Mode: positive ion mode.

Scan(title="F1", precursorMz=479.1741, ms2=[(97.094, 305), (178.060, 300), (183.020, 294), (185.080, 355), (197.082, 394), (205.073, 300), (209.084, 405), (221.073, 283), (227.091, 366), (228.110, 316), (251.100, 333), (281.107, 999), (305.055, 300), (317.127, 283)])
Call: Best ion formula, uncertain: C20H31O13+. This scan alone may not settle the call. Some main peaks are unassigned, so the spectrum may be mixed. Observed at 2.3 min.

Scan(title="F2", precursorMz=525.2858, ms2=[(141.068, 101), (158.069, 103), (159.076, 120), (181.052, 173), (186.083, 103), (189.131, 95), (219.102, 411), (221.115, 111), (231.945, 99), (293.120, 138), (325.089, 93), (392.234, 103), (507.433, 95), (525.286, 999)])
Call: Best ion formula, uncertain: C22H46NaO12+. This ion alone may not settle the call. Observed at 2.8 min.

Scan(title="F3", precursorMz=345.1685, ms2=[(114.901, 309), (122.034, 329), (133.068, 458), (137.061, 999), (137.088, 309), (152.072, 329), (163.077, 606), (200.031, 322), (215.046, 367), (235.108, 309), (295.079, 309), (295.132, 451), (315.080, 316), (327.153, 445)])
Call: Best ion formula, uncertain: C20H25O5+. Some main peaks are unassigned, so the spectrum may be mixed. Observed at 3.1 min.

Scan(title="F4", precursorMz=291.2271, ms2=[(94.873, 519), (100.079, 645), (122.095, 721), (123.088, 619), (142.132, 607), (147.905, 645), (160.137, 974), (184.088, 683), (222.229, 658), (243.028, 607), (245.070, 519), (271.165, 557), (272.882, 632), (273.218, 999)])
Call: Best ion formula, uncertain: C17H32NaO2+. This ion alone may not settle the call. Some main peaks are unassigned, so the spectrum may be mixed. Observed at 5.5 min.

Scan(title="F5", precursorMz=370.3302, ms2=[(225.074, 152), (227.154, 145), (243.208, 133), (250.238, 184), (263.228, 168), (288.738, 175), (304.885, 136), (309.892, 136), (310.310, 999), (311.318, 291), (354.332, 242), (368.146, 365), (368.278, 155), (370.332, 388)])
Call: Best ion formula, uncertain: C22H44NO3+. Some main peaks are unassigned, so the spectrum may be mixed. Observed at 6.3 min.

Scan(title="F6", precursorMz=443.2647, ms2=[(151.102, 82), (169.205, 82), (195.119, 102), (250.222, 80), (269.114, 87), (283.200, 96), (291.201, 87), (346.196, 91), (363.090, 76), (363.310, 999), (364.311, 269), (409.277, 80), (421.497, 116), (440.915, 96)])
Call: Tentatively CCCCCCCCCCCCOCCOCCOCCOCCOS(=O)(=O)O or a related isomer (C20H42O8S, [M+H]+). This scan alone may not settle the call. Confidence 0.63. Observed at 6.4 min.
Annotated peaks: m/z 195.119 C12H19S+ | m/z 291.201 C15H31O3S+ | m/z 363.310 C20H43O5+ (SO3 lost) | m/z 409.277 C20H41O8+ (H2S lost)
Chance of each structure for C20H42O8S [M+H]+: CCCCCCCCCCCCOCCOCCOCCOCCOS(=O)(=O)O (0.63) | none of these (0.37)

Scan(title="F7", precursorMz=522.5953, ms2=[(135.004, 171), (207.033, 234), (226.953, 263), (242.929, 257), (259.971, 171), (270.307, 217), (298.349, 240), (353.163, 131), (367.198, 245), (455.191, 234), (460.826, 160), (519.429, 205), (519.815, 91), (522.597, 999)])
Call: Best ion formula, uncertain: C36H76N+. This scan alone may not settle the call. Some main peaks are unassigned, so the spectrum may be mixed. Observed at 10.1 min.

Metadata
Species: Homo sapiens
Instrument: maXis
Sample metadata: method: electrospray ionization (positive), C18 reverse phase, maXis Impact; clinical group: healthy; extract: ethanol-water (1:1); material: skin swab
Title: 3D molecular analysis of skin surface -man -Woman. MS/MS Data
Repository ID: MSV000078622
